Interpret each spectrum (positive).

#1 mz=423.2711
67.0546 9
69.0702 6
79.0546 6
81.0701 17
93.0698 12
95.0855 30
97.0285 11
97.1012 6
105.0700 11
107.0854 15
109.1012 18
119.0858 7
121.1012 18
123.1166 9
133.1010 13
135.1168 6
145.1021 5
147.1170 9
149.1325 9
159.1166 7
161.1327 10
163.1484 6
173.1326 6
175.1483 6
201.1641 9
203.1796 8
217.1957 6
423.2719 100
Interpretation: Low-mass fragments fit 173.1326 C13H17+, 163.1484 C12H19+, 161.1327 C12H17+, 159.1166 C12H15+, 149.1325 C11H17+, 147.1170 C11H15+, 135.1168 C10H15+, 133.1010 C10H13+, 123.1166 C9H15+, 121.1012 C9H13+, 119.0858 C9H11+, 109.1012 C8H13+, 107.0854 C8H11+, 105.0700 C8H9+, 97.1012 C7H13+, 97.0285 C5H5O2+, 95.0855 C7H11+, 93.0698 C7H9+, 81.0701 C6H9+, 79.0546 C6H7+, 69.0702 C5H9+, 67.0546 C5H7+. Tentative formulas, best first: C22H38F3O4+, score 0.25; C22H40NaO6+, score 0.12. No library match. Elutes at 352 s.

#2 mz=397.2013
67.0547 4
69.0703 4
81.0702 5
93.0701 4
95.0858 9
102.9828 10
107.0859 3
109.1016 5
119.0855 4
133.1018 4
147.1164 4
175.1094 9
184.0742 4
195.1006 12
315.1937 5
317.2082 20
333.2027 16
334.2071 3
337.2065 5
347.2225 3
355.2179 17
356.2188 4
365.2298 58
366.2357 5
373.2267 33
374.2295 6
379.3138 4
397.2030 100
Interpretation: Low-mass fragments fit 147.1164 C11H15+, 119.0855 C9H11+, 109.1016 C8H13+, 107.0859 C8H11+, 95.0858 C7H11+, 93.0701 C7H9+, 81.0702 C6H9+, 69.0703 C5H9+, 67.0547 C5H7+. No formula scored well. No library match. Elutes at 352 s.

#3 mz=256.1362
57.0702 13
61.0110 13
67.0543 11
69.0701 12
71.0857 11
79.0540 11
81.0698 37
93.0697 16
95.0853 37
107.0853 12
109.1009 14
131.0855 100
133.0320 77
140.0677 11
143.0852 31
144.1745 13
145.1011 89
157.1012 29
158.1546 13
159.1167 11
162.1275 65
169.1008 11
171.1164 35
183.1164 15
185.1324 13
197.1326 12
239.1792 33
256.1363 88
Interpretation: Best ion formula, uncertain: C13H22NO2S+. Elutes at 352 s.
Peak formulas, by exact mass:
  57.0702: C4H9+
  61.0110: C2H5S+
  67.0543: C5H7+
  69.0701: C5H9+
  71.0857: C5H11+
  79.0540: C6H7+
  81.0698: C6H9+
  93.0697: C7H9+
  95.0853: C7H11+
  107.0853: C8H11+
  109.1009: C8H13+
  131.0855: C10H11+
  133.0320: C5H9O2S+
  143.0852: C11H11+
  145.1011: C11H13+
  157.1012: C12H13+
  158.1546: C9H20NO+
  159.1167: C12H15+
  162.1275: C11H16N+
  169.1008: C13H13+
  171.1164: C13H15+
  256.1363: C13H22NO2S+ (precursor)

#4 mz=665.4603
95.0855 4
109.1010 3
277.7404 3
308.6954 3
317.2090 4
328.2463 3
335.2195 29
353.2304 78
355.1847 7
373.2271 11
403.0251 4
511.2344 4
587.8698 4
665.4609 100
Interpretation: Likely formula C36H66O9 ([M+Na]+, ion C36H66NaO9+). A better scan would help confirm this. Elutes at 353 s.
Peak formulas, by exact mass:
  95.0855: C7H11+
  317.2090: C18H30NaO3+
  335.2195: C18H32NaO4+
  353.2304: C18H34NaO5+
  665.4609: C36H66NaO9+ (precursor)

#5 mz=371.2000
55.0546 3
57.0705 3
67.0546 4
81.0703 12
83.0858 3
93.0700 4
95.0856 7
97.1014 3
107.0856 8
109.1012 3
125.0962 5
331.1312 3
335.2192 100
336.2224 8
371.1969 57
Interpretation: Low-mass fragments fit 107.0856 C8H11+, 95.0856 C7H11+, 81.0703 C6H9+. No formula scored well. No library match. Elutes at 354 s.

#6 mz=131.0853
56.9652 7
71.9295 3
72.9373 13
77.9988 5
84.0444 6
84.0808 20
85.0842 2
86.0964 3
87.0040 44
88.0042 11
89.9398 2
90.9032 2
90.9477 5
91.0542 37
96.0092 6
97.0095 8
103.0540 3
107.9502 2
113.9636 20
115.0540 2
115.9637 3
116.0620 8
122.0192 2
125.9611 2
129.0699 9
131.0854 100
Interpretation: Low-mass fragments fit 129.0699 C10H9+, 103.0540 C8H7+, 91.0542 C7H7+. Possible markers: 91.0542 (benzyl or tropylium). No formula scored well. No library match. Elutes at 355 s.

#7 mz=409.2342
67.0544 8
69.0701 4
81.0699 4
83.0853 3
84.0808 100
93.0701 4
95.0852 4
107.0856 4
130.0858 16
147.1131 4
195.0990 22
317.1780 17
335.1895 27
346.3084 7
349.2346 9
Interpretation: Low-mass fragments fit 84.0808 C5H10N+, 67.0544 C5H7+. Possible markers: 84.0808 (lysine or pipecolate immonium). No formula scored well. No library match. Elutes at 355 s.

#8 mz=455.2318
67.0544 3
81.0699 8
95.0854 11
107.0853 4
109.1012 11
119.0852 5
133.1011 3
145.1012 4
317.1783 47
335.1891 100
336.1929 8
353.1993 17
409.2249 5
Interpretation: Low-mass fragments fit 109.1012 C8H13+, 95.0854 C7H11+, 81.0699 C6H9+. Tentative formulas, best first: C21H35N4O5S+, score 0.47; C20H41O7P2+, score 0.44. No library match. Elutes at 355 s.

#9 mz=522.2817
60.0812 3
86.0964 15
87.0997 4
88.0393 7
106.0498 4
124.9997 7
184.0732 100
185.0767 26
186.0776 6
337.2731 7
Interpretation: Probably LPS 18:2, C24H44NO9P, as [M+H]+. A better scan would help confirm this. Elutes at 356 s.
Peak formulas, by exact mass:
  86.0964: C5H12N+
  88.0393: C3H6NO2+
  106.0498: C3H8NO3+
  124.9997: C2H6O4P+
  184.0732: C5H15NO4P+
  337.2731: C21H37O3+

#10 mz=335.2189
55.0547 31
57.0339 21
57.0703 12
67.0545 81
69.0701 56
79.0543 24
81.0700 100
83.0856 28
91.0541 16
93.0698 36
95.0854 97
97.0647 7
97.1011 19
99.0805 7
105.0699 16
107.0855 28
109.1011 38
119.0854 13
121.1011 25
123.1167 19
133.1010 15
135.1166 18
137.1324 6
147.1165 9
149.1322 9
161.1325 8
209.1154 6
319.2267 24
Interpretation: Likely formula C18H32O4 ([M+Na]+, ion C18H32NaO4+). Elutes at 359 s.
Peak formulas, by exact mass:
  55.0547: C4H7+
  57.0339: C3H5O+
  57.0703: C4H9+
  67.0545: C5H7+
  69.0701: C5H9+
  79.0543: C6H7+
  81.0700: C6H9+
  83.0856: C6H11+
  91.0541: C7H7+
  93.0698: C7H9+
  95.0854: C7H11+
  97.0647: C6H9O+
  97.1011: C7H13+
  99.0805: C6H11O+
  105.0699: C8H9+
  107.0855: C8H11+
  109.1011: C8H13+
  119.0854: C9H11+
  121.1011: C9H13+
  123.1167: C9H15+
  133.1010: C10H13+
  135.1166: C10H15+
  137.1324: C10H17+
  147.1165: C11H15+
  149.1322: C11H17+
  161.1325: C12H17+
  209.1154: C10H18NaO3+

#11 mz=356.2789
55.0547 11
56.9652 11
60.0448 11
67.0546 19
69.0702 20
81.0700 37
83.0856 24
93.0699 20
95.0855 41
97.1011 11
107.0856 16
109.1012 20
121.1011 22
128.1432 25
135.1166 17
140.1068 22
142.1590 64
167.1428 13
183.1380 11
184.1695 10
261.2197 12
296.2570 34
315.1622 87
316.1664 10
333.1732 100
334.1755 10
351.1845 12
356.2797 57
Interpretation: The ion is C20H38NO4+. Elutes at 360 s.
Peak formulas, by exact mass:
  55.0547: C4H7+
  60.0448: C2H6NO+
  67.0546: C5H7+
  69.0702: C5H9+
  81.0700: C6H9+
  83.0856: C6H11+
  93.0699: C7H9+
  95.0855: C7H11+
  97.1011: C7H13+
  107.0856: C8H11+
  109.1012: C8H13+
  121.1011: C9H13+
  128.1432: C8H18N+
  135.1166: C10H15+
  140.1068: C8H14NO+
  142.1590: C9H20N+
  167.1428: C11H19O+
  183.1380: C11H19O2+
  184.1695: C11H22NO+
  296.2570: C18H34NO2+
  356.2797: C20H38NO4+ (precursor)

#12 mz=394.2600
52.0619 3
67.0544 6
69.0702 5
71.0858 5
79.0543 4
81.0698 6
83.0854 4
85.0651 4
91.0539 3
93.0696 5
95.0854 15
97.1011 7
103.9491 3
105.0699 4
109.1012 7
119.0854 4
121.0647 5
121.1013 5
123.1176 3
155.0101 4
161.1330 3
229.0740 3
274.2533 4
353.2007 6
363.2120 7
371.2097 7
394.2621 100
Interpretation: Low-mass fragments fit 161.1330 C12H17+, 121.1013 C9H13+, 121.0647 C8H9O+, 119.0854 C9H11+, 109.1012 C8H13+, 105.0699 C8H9+, 97.1011 C7H13+, 95.0854 C7H11+, 93.0696 C7H9+, 91.0539 C7H7+, 85.0651 C5H9O+, 83.0854 C6H11+, 81.0698 C6H9+, 79.0543 C6H7+, 71.0858 C5H11+, 69.0702 C5H9+, 67.0544 C5H7+. Possible markers: 91.0539 (benzyl or tropylium). No formula scored well. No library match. Elutes at 360 s.

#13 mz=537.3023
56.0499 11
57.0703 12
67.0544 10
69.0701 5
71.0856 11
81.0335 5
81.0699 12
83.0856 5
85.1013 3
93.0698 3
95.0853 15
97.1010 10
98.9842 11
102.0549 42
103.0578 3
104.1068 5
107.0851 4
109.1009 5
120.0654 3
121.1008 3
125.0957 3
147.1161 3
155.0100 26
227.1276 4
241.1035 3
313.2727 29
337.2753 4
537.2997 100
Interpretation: Low-mass fragments fit 147.1161 C11H15+, 121.1008 C9H13+, 120.0654 C4H10NO3+, 109.1009 C8H13+, 107.0851 C8H11+, 104.1068 C5H14NO+, 102.0549 C4H8NO2+, 97.1010 C7H13+, 95.0853 C7H11+, 93.0698 C7H9+, 85.1013 C6H13+, 83.0856 C6H11+, 81.0699 C6H9+, 81.0335 C5H5O+, 71.0856 C5H11+, 69.0701 C5H9+, 67.0544 C5H7+, 57.0703 C4H9+, 56.0499 C3H6N+. No formula scored well. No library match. Elutes at 361 s.

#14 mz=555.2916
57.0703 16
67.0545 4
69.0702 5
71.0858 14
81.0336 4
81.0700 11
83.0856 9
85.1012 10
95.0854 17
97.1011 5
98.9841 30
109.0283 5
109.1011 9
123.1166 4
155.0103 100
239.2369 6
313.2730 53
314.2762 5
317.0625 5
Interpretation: Probably LPI 16:0, C25H49O12P, as [M+H-H2O]+. Elutes at 363 s.
Peak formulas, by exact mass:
  57.0703: C4H9+
  67.0545: C5H7+
  69.0702: C5H9+
  71.0858: C5H11+
  81.0700: C6H9+
  83.0856: C6H11+
  85.1012: C6H13+
  95.0854: C7H11+
  97.1011: C7H13+
  98.9841: H4O4P+
  109.0283: C6H5O2+
  109.1011: C8H13+
  155.0103: C3H8O5P+
  239.2369: C16H31O+
  313.2730: C19H37O3+
  317.0625: C9H18O10P+

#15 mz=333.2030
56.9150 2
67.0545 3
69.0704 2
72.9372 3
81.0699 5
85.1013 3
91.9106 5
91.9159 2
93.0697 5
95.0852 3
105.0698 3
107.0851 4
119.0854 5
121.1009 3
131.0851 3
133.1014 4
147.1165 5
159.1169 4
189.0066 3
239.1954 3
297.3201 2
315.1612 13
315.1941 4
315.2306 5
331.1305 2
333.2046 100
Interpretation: Likely formula C18H30O4 ([M+Na]+, ion C18H30NaO4+). A better scan would help confirm this. Elutes at 363 s.
Peak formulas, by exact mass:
  67.0545: C5H7+
  69.0704: C5H9+
  81.0699: C6H9+
  85.1013: C6H13+
  93.0697: C7H9+
  95.0852: C7H11+
  105.0698: C8H9+
  107.0851: C8H11+
  119.0854: C9H11+
  121.1009: C9H13+
  131.0851: C10H11+
  133.1014: C10H13+
  147.1165: C11H15+
  159.1169: C12H15+
  315.1941: C18H28NaO3+
  333.2046: C18H30NaO4+ (precursor)

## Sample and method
Source given for the study: C57BL/6N
Mass spectrometer: Q Exactive
Study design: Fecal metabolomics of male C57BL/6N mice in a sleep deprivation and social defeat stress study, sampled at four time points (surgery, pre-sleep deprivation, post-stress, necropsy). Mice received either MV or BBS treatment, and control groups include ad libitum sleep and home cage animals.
Extract: methanol-water (1:1)
Latitude and longitude as deposited: 42.06 N, 87.67 W
Method: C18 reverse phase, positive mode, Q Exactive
Time: surgery
Material: control food
Study: ONR Primary - Stool
Keywords: sleep, GNPS, ONR, Stool, Metabolomics
